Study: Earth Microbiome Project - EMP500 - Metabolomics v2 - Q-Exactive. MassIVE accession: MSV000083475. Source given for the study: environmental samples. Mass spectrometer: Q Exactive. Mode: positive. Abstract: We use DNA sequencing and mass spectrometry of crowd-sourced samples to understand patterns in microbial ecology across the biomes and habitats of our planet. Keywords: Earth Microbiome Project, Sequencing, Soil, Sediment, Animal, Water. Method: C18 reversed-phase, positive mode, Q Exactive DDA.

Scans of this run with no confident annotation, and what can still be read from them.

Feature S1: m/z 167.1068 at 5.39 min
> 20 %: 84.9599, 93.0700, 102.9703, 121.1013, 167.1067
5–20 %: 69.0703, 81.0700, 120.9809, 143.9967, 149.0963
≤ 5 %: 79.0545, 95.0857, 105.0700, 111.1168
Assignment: The ion is C10H15O2+. Much of the strong signal is not assigned to this ion.

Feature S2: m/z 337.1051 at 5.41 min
> 20 %: 337.1045 [C18H18NaO5+ precursor]
5–20 %: 69.0706 [C5H9+], 81.0702 [C6H9+], 95.0856 [C7H11+], 109.1009 [C8H13+], 119.0854 [C9H11+], 200.7858, 257.7433, 319.2260
≤ 5 %: 107.0858 [C8H11+]
Assignment: Tentative composition C18H18NaO5+. The call may need more than this one scan.

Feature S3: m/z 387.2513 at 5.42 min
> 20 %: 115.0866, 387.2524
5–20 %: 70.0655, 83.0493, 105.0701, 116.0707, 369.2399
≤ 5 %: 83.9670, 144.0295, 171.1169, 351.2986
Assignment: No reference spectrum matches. Formula: undetermined. Neutral losses: H2O to 369.2399. By mass alone: 171.1169 C13H15+, 144.0295 C5H6NO4+, 116.0707 C5H10NO2+, 115.0866 C5H11N2O+, 105.0701 C8H9+, 83.0493 C5H7O+, 70.0655 C4H8N+.

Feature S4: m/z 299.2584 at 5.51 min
> 20 %: 57.0340 [C3H5O+], 57.0705 [C4H9+], 69.0703 [C5H9+], 71.0858 [C5H11+], 81.0701 [C6H9+], 85.1014 [C6H13+], 95.0857 [C7H11+], 109.1013 [C8H13+], 132.0444, 299.2575 [C18H35O3+ precursor]
5–20 %: 55.0547 [C4H7+], 67.0546 [C5H7+], 83.0859 [C6H11+], 93.0701 [C7H9+], 97.1015 [C7H13+], 105.0699 [C8H9+], 117.0698 [C9H9+], 119.0855 [C9H11+], 121.1010 [C9H13+], 123.0794, 123.1168 [C9H15+], 129.0696, 131.0862 [C10H11+], 133.1014 [C10H13+], 141.0703, 143.0859, 157.1012, 159.1169 [C12H15+], 169.1013, 169.9305, 171.1160, 197.1313, 239.1798, 243.2314 [C15H31O2+ loss of C3H4O], 263.1792, 281.1900
Assignment: Probably MG 15:0, C18H36O4, as [M+H-H2O]+.

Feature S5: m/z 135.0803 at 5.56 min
> 20 %: 107.0856 [C8H11+ loss of CO]
5–20 %: 91.0543 [C7H7+ loss of C2H4O], 105.0700 [C8H9+ loss of CH2O], 109.0649 [C7H9O+ loss of C2H2], 135.0805 [C9H11O+ precursor]
≤ 5 %: 79.0545 [C6H7+ loss of C3H4O]
Assignment: Likely formula C9H10O ([M+H]+, ion C9H11O+). Likely class: Benzene and substituted derivatives.
Structure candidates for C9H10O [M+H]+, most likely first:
  3,4-Dimethylbenzaldehyde, Cc1ccc(C=O)cc1C, p=0.15
  2,4-Dimethylbenzaldehyde, Cc1ccc(C=O)c(C)c1, p=0.07
  3,5-Dimethylbenzaldehyde, Cc1cc(C)cc(C=O)c1, p=0.04
  none of these, p=0.74

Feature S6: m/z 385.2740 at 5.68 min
> 20 %: 99.0805 [C6H11O+], 385.2743 [C25H37O3+ precursor]
5–20 %: 71.0495 [C4H7O+], 81.0701 [C6H9+], 93.0700 [C7H9+], 95.0855 [C7H11+], 105.0699 [C8H9+], 107.0856 [C8H11+], 109.1012 [C8H13+], 119.0856 [C9H11+], 121.1013 [C9H13+], 131.0857 [C10H11+], 133.1007 [C10H13+], 135.1169 [C10H15+], 145.1013 [C11H13+], 147.1166 [C11H15+], 157.1011 [C12H13+], 159.1169 [C12H15+], 161.0962 [C11H13O+], 161.1327 [C12H17+], 171.1169 [C13H15+], 173.0962 [C12H13O+], 173.1324 [C13H17+], 175.1120 [C12H15O+], 187.1481 [C14H19+], 191.1068 [C12H15O2+], 209.1329 [C16H17+], 251.1800 [C19H23+], 269.1904 [C19H25O+], 287.2014 [C19H27O2+ loss of C6H10O], 315.2333, 349.2527 [C25H33O+ loss of 2 H2O], 367.2641 [C25H35O2+ loss of H2O]
≤ 5 %: 67.0546 [C5H7+], 97.0650 [C6H9O+], 189.1267 [C13H17O+]
Assignment: Tentatively CC(=O)C=CC(C)C1CCC2C3C(=O)C=C4CC(O)CCC4(C)C3CCC12C (C25H36O3, [M+H]+).
Structure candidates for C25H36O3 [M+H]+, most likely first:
  CC(=O)C=CC(C)C1CCC2C3C(=O)C=C4CC(O)CCC4(C)C3CCC12C, p=0.51
  CC(=O)CCC(C)C1CCC2C3C4OC4C4=CC(=O)CCC4(C)C3CCC12C, p=0.04
  none of these, p=0.45

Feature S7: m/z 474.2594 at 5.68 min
> 20 %: 120.9662, 164.0085 [C2H8NNaO4P+], 311.2582 [C19H35O3+], 431.2178 [C19H37NaO7P+ loss of C2H5N]
5–20 %: 67.0546 [C5H7+], 69.0703 [C5H9+], 81.0701 [C6H9+], 83.0857 [C6H11+], 93.0697 [C7H9+], 95.0856 [C7H11+], 97.1012 [C7H13+], 121.1011 [C9H13+], 135.1170 [C10H15+], 269.8401, 272.3400, 333.2431, 342.1845, 474.2621 [C21H42NNaO7P+ precursor]
≤ 5 %: 55.0546 [C4H7+], 71.0860 [C5H11+], 109.1012 [C8H13+]
Assignment: The ion is C21H42NNaO7P+. Likely class: Glycerophospholipids.

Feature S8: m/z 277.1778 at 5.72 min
> 20 %: 277.1778 [C15H26NaO3+ precursor]
5–20 %: 67.0546 [C5H7+], 79.0543 [C6H7+], 81.0702 [C6H9+], 93.0701 [C7H9+], 95.0855 [C7H11+], 107.0856 [C8H11+], 121.1011 [C9H13+], 133.1016 [C10H13+], 135.1167 [C10H15+], 147.1168 [C11H15+], 149.1323 [C11H17+], 241.1222, 259.1335
≤ 5 %: 55.0550 [C4H7+], 69.0704 [C5H9+], 91.0545 [C7H7+], 105.0700 [C8H9+], 109.0657 [C7H9O+], 109.1014 [C8H13+], 109.8902, 119.0860 [C9H11+], 137.0600 [C8H9O2+], 161.1326 [C12H17+], 163.1476 [C12H19+], 217.1212
Assignment: Tentative composition C15H26NaO3+.

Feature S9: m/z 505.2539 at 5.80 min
> 20 %: 83.0492 [C5H7O+], 195.0029 [C3H9NaO6P+], 311.2578 [C19H35O3+]
5–20 %: 55.0549 [C4H7+], 67.0546 [C5H7+], 69.0339 [C4H5O+], 78.8818, 81.0702 [C6H9+], 83.0860 [C6H11+], 95.0857 [C7H11+], 101.0600 [C5H9O2+], 121.1013 [C9H13+], 227.7718, 263.2795, 488.0338
Assignment: Likely formula C22H43O9P ([M+Na]+, ion C22H43NaO9P+). Likely class: Glycerophospholipids. This scan alone may not settle the call.

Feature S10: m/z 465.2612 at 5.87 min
> 20 %: 69.0703 [C5H9+], 95.0856 [C7H11+], 155.0105 [C3H8O5P+], 311.2583 [C19H35O3+]
5–20 %: 55.0548 [C4H7+], 57.0341 [C3H5O+], 57.0704 [C4H9+], 67.0546 [C5H7+], 81.0701 [C6H9+], 83.0857 [C6H11+], 93.0699 [C7H9+], 97.1013 [C7H13+], 98.9844 [H4O4P+], 107.0855 [C8H11+], 109.1014 [C8H13+], 121.1010 [C9H13+], 135.1169 [C10H15+], 136.9998 [C3H6O4P+], 219.2109 [C16H27+], 237.2214 [C16H29O+], 447.2506 [C22H40O7P+ loss of H2O]
≤ 5 %: 79.0543 [C6H7+], 97.0649 [C6H9O+], 123.1165, 133.1009, 149.1328 [C11H17+]
Assignment: Tentatively the lipid LPG 16:1 (C22H43O9P, [M+H-H2O]+).

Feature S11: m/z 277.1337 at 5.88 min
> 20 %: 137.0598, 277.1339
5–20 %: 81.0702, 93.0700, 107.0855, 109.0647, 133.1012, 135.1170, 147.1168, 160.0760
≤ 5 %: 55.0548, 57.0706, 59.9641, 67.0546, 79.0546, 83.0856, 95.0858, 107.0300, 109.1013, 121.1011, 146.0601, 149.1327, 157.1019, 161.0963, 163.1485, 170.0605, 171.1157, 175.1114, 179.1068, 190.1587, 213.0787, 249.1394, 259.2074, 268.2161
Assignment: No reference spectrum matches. Formula: undetermined. By mass alone: 163.1485 C12H19+, 149.1327 C11H17+, 147.1168 C11H15+, 135.1170 C10H15+, 133.1012 C10H13+, 121.1011 C9H13+, 109.1013 C8H13+, 109.0647 C7H9O+, 107.0855 C8H11+, 95.0858 C7H11+, 93.0700 C7H9+, 83.0856 C6H11+, 81.0702 C6H9+, 79.0546 C6H7+, 67.0546 C5H7+.

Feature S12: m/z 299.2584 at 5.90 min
> 20 %: 57.0704 [C4H9+], 71.0859 [C5H11+], 95.0856 [C7H11+], 299.2582 [C18H35O3+ precursor]
5–20 %: 57.0340 [C3H5O+], 67.0546 [C5H7+], 69.0702 [C5H9+], 81.0702 [C6H9+], 83.0858 [C6H11+], 85.1014 [C6H13+], 97.1014 [C7H13+], 109.1014 [C8H13+], 119.0856 [C9H11+], 123.1172 [C9H15+], 171.1168, 281.1905
≤ 5 %: 55.0547 [C4H7+], 93.0704 [C7H9+], 107.0857 [C8H11+], 111.1166 [C8H15+], 121.1011 [C9H13+], 133.1013 [C10H13+], 137.1328 [C10H17+], 143.0857, 145.1010 [C11H13+], 151.1484 [C11H19+], 157.1012, 169.1010, 183.1166, 185.1334, 189.1277, 197.1330, 199.1478, 239.1784, 243.2316 [C15H31O2+ loss of C3H4O], 253.1958
Assignment: Tentatively the lipid MG 15:0 (C18H36O4, [M+H-H2O]+).

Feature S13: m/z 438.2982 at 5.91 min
> 20 %: 62.0605 [C2H8NO+], 83.0855 [C6H11+], 97.1011 [C7H13+], 98.9842 [H4O4P+], 173.0211 [C3H10O6P+]
5–20 %: 55.0548 [C4H7+], 69.0702 [C5H9+], 71.0859 [C5H11+], 75.0444 [C3H7O2+], 81.0701 [C6H9+], 95.0855 [C7H11+], 98.9781, 111.1173 [C8H15+], 155.0109 [C3H8O5P+], 274.7173, 395.2561 [C19H40O6P+ loss of C2H5N], 410.1861
Assignment: Likely formula C21H44NO6P ([M+H]+, ion C21H45NO6P+). Likely class: Glycerophospholipids.

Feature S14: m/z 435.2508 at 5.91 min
> 20 %: 95.0858 [C7H11+], 98.9842 [H4O4P+], 136.9999 [C3H6O4P+], 155.0105 [C3H8O5P+], 299.2584 [C18H35O3+], 435.2491 [C21H40O7P+ precursor]
5–20 %: 57.0340 [C3H5O+], 57.0704 [C4H9+], 67.0546 [C5H7+], 69.0702 [C5H9+], 71.0859 [C5H11+], 81.0700 [C6H9+], 83.0857 [C6H11+], 85.1014 [C6H13+], 97.1012 [C7H13+], 109.1013 [C8H13+], 111.1169 [C8H15+], 123.1167 [C9H15+], 137.1321 [C10H17+], 193.0266 [C6H10O5P+], 211.0363 [C6H12O6P+]
≤ 5 %: 55.0548, 151.1488 [C11H19+], 222.0654, 222.2196, 241.1034, 306.2281, 359.0989
Assignment: Tentatively the lipid LPG 15:0 (C21H43O9P, [M+H-2H2O]+).

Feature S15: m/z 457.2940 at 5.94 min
> 20 %: 57.0704 [C4H9+], 71.0859 [C5H11+], 75.0443 [C3H7O2+], 85.1014 [C6H13+], 98.9842 [H4O4P+], 173.0208 [C3H10O6P+]
5–20 %: 57.0339 [C3H5O+], 69.0701 [C5H9+], 83.0853 [C6H11+], 95.0856 [C7H11+], 97.1007 [C7H13+], 133.1024, 155.0105 [C3H8O5P+], 350.2696, 361.1662
≤ 5 %: 52.9507, 439.6672
Assignment: Probably LPG O-15:0, C21H45O8P, as [M+H]+.

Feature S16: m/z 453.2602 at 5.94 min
> 20 %: 81.0703 [C6H9+], 95.0857 [C7H11+], 155.0105 [C3H8O5P+], 299.2580 [C18H35O3+]
5–20 %: 57.0342 [C3H5O+], 57.0703 [C4H9+], 58.0656, 67.0547 [C5H7+], 69.0704 [C5H9+], 71.0859 [C5H11+], 83.0858 [C6H11+], 85.1014 [C6H13+], 97.1018 [C7H13+], 98.9842 [H4O4P+], 107.0853 [C8H11+], 109.1013 [C8H13+], 111.1170 [C8H15+], 123.1171 [C9H15+], 137.0000 [C3H6O4P+]
≤ 5 %: 52.9182, 55.0546 [C4H7+], 304.2650
Assignment: Tentative composition C21H42O8P+. Likely class: Glycerophospholipids.
